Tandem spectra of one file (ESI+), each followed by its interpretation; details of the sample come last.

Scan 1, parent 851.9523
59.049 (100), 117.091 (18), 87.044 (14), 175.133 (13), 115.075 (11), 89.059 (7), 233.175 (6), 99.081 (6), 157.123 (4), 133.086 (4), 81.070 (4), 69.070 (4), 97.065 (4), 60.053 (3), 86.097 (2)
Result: Small ions: 117.091 C6H13O2+, 115.075 C6H11O2+, 99.081 C6H11O+, 89.059 C4H9O2+, 87.044 C4H7O2+, 59.049 C3H7O+. RT 267 s.

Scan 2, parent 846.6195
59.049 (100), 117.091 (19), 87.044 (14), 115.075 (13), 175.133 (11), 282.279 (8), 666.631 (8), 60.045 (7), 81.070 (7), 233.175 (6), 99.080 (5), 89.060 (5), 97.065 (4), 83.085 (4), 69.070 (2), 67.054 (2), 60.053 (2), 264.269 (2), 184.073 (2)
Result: Small ions: 117.091 C6H13O2+, 115.075 C6H11O2+, 99.080 C6H11O+, 87.044 C4H7O2+, 81.070 C6H9+, 60.045 C2H6NO+, 59.049 C3H7O+. RT 290 s.

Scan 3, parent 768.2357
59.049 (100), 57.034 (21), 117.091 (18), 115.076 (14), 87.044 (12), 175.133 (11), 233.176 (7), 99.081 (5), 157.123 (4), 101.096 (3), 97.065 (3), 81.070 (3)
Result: Small ions: 117.091 C6H13O2+, 115.076 C6H11O2+, 99.081 C6H11O+, 87.044 C4H7O2+, 59.049 C3H7O+, 57.034 C3H5O+. RT 298 s.

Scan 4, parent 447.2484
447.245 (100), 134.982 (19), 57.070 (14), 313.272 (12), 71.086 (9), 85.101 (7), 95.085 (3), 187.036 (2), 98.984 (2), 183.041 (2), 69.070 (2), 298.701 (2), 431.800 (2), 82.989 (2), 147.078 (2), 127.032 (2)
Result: Small ions: 95.085 C7H11+, 85.101 C6H13+, 71.086 C5H11+, 69.070 C5H9+, 57.070 C4H9+. RT 309 s.

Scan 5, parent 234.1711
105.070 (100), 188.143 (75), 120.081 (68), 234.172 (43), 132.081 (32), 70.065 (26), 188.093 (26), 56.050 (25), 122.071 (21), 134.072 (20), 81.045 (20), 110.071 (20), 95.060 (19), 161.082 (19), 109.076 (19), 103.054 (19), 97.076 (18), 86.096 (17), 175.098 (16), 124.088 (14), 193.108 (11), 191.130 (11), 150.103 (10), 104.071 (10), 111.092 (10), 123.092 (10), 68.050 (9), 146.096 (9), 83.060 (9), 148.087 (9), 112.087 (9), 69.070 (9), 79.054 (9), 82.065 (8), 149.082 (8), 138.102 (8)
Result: Tentative composition C12H20N5+. Another ion of the same compound would help confirm this. RT 316 s.
Peak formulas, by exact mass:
56.050 C3H6N+
68.050 C4H6N+
69.070 C5H9+
70.065 C4H8N+
79.054 C6H7+
81.045 C4H5N2+
82.065 C5H8N+
83.060 C4H7N2+
86.096 C5H12N+
95.060 C5H7N2+
97.076 C5H9N2+
103.054 C8H7+
105.070 C8H9+
109.076 C6H9N2+
110.071 C5H8N3+
111.092 C6H11N2+
112.087 C5H10N3+
120.081 C8H10N+
122.071 C6H8N3+
123.092 C7H11N2+
132.081 C9H10N+
134.072 C7H8N3+
138.102 C7H12N3+ (C5H8N2 lost)
146.096 C10H12N+ (C2H8N4 lost)
148.087 C8H10N3+ (C4H10N2 lost)
149.082 C7H9N4+ (C5H11N lost)
150.103 C8H12N3+ (C4H8N2 lost)
161.082 C8H9N4+ (C4H11N lost)
175.098 C9H11N4+ (C3H9N lost)
191.130 C10H15N4+ (C2H5N lost)
234.172 C12H20N5+ (precursor)

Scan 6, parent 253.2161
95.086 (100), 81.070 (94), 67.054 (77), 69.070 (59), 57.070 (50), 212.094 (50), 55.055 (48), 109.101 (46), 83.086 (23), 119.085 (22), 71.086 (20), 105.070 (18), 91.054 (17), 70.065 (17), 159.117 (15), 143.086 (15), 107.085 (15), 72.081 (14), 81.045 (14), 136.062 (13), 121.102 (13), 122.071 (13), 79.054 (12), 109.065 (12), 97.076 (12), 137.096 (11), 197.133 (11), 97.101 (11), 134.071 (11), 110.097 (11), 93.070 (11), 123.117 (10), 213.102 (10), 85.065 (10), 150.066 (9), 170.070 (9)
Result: Small ions: 137.096 C9H13O+, 123.117 C9H15+, 121.102 C9H13+, 109.101 C8H13+, 109.065 C7H9O+, 107.085 C8H11+, 97.101 C7H13+, 95.086 C7H11+, 93.070 C7H9+, 85.065 C5H9O+, 83.086 C6H11+, 81.070 C6H9+, 79.054 C6H7+, 71.086 C5H11+, 69.070 C5H9+, 67.054 C5H7+, 57.070 C4H9+, 55.055 C4H7+. RT 318 s.

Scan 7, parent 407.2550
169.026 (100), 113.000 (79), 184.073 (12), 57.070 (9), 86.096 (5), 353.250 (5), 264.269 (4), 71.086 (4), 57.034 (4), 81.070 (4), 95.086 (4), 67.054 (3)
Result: C20H40O6P+; most likely C20H39O6P as [M+H]+. No structure assigned. RT 334 s.
Peak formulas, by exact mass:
57.070 C4H9+
71.086 C5H11+
113.000 CH6O4P+
169.026 C4H10O5P+
Chance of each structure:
0.16 CCCCCCCCCCCCCCCC(=O)OCC1COP(=O)(OC)O1 as [M+H]+ (in silico)
0.09 CCCCCCCCCCCCCCCC(=O)OCC(O)COP(=O)(O)OC as [M+H-H2O]+
0.75 none of these

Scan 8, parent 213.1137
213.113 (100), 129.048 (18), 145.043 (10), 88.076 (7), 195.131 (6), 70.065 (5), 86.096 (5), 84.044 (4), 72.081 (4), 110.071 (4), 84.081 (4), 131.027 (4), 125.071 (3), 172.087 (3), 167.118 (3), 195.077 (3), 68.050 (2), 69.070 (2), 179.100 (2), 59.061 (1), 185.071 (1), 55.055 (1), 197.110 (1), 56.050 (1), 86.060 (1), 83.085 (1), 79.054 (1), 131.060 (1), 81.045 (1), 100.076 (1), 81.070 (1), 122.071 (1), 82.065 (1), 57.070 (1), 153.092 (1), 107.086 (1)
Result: Small ions: 172.087 C10H10N3+, 131.060 C8H7N2+, 86.096 C5H12N+, 84.081 C5H10N+, 83.085 C6H11+, 79.054 C6H7+, 72.081 C4H10N+, 70.065 C4H8N+, 69.070 C5H9+, 68.050 C4H6N+, 59.061 C2H7N2+, 56.050 C3H6N+, 55.055 C4H7+. Often a marker: 86.096 (leucine or isoleucine immonium), 84.081 (lysine or pipecolate immonium), 70.065 (proline immonium); isomers are possible. RT 336 s.

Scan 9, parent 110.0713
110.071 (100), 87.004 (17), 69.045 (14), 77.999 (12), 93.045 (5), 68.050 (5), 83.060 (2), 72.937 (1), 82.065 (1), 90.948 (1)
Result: Ion formula C5H8N3+; adduct and structure open. RT 337 s.

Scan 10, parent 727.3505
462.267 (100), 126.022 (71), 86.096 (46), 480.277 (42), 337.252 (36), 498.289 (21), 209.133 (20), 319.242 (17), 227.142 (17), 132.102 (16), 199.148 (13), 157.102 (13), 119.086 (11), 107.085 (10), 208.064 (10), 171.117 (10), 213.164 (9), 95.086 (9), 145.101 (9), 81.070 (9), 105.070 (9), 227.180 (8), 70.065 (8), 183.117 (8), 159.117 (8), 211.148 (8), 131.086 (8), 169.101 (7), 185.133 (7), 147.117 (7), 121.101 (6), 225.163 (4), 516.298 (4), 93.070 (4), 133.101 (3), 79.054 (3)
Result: Small ions: 171.117 C13H15+, 169.101 C13H13+, 159.117 C12H15+, 157.102 C12H13+, 147.117 C11H15+, 145.101 C11H13+, 132.102 C6H14NO2+, 131.086 C10H11+, 121.101 C9H13+, 119.086 C9H11+, 107.085 C8H11+, 105.070 C8H9+, 95.086 C7H11+, 86.096 C5H12N+, 81.070 C6H9+, 70.065 C4H8N+. Often a marker: 86.096 (leucine or isoleucine immonium); isomers are possible. RT 350 s.

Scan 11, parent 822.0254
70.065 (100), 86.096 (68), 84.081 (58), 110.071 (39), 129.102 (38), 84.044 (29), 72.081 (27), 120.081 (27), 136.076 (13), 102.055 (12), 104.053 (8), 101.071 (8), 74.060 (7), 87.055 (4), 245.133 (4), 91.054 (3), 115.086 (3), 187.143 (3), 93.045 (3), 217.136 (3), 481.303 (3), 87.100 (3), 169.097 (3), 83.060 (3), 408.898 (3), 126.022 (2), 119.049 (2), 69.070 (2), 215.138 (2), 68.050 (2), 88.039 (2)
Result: Small ions: 136.076 C8H10NO+, 129.102 C6H13N2O+, 120.081 C8H10N+, 110.071 C5H8N3+, 102.055 C4H8NO2+, 101.071 C4H9N2O+, 86.096 C5H12N+, 84.081 C5H10N+, 84.044 C4H6NO+, 74.060 C3H8NO+, 72.081 C4H10N+, 70.065 C4H8N+. Often a marker: 120.081 (phenylalanine immonium), 110.071 (histidine immonium), 86.096 (leucine or isoleucine immonium); isomers are possible. RT 362 s.

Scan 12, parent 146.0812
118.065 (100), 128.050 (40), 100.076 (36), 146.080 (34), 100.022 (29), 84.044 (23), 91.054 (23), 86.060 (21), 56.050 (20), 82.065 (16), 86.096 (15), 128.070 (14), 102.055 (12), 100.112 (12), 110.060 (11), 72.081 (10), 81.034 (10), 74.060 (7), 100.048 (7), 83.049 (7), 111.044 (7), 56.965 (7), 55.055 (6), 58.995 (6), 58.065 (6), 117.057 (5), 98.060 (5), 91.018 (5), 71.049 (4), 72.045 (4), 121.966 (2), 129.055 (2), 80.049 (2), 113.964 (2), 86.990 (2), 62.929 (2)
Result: Tentative composition C6H12NO3+. RT 365 s.

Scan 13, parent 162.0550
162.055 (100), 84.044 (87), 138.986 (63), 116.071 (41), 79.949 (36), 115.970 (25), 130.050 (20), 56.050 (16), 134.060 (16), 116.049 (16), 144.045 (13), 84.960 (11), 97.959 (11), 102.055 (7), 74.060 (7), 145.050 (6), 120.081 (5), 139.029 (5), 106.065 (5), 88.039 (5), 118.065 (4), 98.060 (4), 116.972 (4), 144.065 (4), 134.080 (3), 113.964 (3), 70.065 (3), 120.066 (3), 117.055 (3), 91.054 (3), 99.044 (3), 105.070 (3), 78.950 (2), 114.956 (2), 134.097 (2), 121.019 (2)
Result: Ion formula C9H8NO2+; adduct and structure open. RT 395 s.

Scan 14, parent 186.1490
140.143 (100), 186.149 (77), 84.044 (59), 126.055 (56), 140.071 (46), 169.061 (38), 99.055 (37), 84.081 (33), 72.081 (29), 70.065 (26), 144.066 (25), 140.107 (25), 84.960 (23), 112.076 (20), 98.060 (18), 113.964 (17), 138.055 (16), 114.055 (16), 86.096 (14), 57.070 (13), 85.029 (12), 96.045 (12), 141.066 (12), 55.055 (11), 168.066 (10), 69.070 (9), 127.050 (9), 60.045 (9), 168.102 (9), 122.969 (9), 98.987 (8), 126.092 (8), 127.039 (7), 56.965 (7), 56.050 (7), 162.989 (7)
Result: C10H20NO2+; most likely C10H19NO2 as [M+H]+. No structure assigned. RT 398 s.
Peak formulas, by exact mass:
55.055 C4H7+
56.050 C3H6N+
57.070 C4H9+
60.045 C2H6NO+
69.070 C5H9+
70.065 C4H8N+
72.081 C4H10N+
84.044 C4H6NO+
84.081 C5H10N+
85.029 C4H5O2+
86.096 C5H12N+
96.045 C5H6NO+ (C5H14O lost)
98.060 C5H8NO+ (C5H12O lost)
112.076 C6H10NO+ (C4H10O lost)
114.055 C5H8NO2+ (C5H12 lost)
126.092 C7H12NO+ (C3H8O lost)
140.107 C8H14NO+ (C2H6O lost)
140.143 C9H18N+ (CH2O2 lost)
186.149 C10H20NO2+ (precursor)
Chance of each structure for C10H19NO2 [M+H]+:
0.06 3-methyl-2-(pent-4-enylamino)butanoic acid, C=CCCCNC(C(=O)O)C(C)C
0.05 2-(cyclopentylamino)-3-methylbutanoic acid, CC(C)C(NC1CCCC1)C(=O)O
0.04 3-methyl-2-(3-methylbut-2-enylamino)butanoic acid, CC(C)=CCNC(C(=O)O)C(C)C
0.85 none of these

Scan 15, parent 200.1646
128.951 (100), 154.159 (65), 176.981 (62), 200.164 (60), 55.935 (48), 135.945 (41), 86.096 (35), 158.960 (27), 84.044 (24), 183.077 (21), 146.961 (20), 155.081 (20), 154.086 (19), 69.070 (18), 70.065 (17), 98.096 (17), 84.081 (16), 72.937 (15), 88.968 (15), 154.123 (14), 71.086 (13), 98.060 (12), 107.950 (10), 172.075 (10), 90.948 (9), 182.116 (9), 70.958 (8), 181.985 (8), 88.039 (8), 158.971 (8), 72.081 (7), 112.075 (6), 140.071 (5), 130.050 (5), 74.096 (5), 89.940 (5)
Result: Tentative composition C11H22NO2+. Much of the strong signal is not assigned to this ion. RT 424 s.

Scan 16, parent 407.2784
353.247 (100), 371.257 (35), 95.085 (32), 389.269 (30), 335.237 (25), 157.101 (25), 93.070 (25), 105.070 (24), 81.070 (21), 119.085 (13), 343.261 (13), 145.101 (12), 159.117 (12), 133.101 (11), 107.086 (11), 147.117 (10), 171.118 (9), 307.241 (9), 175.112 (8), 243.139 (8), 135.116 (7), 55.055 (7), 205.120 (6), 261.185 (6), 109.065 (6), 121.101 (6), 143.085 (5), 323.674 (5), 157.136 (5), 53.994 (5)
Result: C24H39O5+; most likely C24H38O5 as [M+H]+. No structure assigned. Likely class: Steroids and steroid derivatives. RT 426 s.
Peak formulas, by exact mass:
55.055 C4H7+
81.070 C6H9+
93.070 C7H9+
95.085 C7H11+
105.070 C8H9+
107.086 C8H11+
109.065 C7H9O+
119.085 C9H11+
121.101 C9H13+
133.101 C10H13+
135.116 C10H15+
143.085 C11H11+
145.101 C11H13+
147.117 C11H15+
157.101 C12H13+
159.117 C12H15+
171.118 C13H15+
175.112 C12H15O+
261.185 C17H25O2+
307.241 C23H31+
335.237 C24H31O+ (H8O4 lost)
353.247 C24H33O2+ (3 H2O lost)
371.257 C24H35O3+ (2 H2O lost)
389.269 C24H37O4+ (H2O lost)
Chance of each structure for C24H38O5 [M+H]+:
0.05 CC(CCC(=O)O)C1CCC2C3C(=O)C(O)C4CC(O)CCC4(C)C3CCC12C
0.04 3alpha,12beta-Dihydroxy-11-oxo-5beta-cholan-24-oic Acid, CC(CCC(=O)O)C1CCC2C3CCC4CC(O)CCC4(C)C3C(=O)C(O)C12C
0.03 CC(CCC(=O)O)C1CCC2C3C(=O)CC4CC(O)CCC4(C)C3C(O)CC12C
0.03 CC12CCC(O)CC1C(=O)CC1C2CCC2(C)C(C(CO)CCC(=O)O)CCC12 (in silico)
0.85 none of these

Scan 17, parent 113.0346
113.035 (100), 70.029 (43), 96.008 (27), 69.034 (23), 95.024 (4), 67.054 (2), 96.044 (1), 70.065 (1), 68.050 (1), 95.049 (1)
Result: Tentatively Uracil, O=c1cc[nH]c(=O)[nH]1 or a related isomer (C4H4N2O2, [M+H]+). Likely class: Diazines. RT 450 s.
Peak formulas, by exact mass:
70.029 C3H4NO+ (HNCO lost)
95.024 C4H3N2O+ (H2O lost)
96.008 C4H2NO2+ (NH3 lost)
113.035 C4H5N2O2+ (precursor)
Chance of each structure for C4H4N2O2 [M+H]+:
0.41 Uracil, O=c1cc[nH]c(=O)[nH]1
0.59 none of these

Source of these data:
Sample origin: Mus musculus
MS platform: Q Exactive
Preparation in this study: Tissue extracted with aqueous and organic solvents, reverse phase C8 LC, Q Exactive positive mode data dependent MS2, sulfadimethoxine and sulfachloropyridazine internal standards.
Study design: Small intestine tissue and luminal contents from mice infected with Trypanosoma cruzi (Chagas disease) or uninfected were profiled by untargeted LC-MS/MS. Samples were collected at 12 and 89 days post infection along intestinal positions.
Sample: material: small intestine contents; method: C8 reverse phase, positive mode, Q Exactive ddMS2; time: 89 days post infection; treatment: Trypanosoma cruzi infection
Study: Mice GIMap Small-Intestine Positive
MassIVE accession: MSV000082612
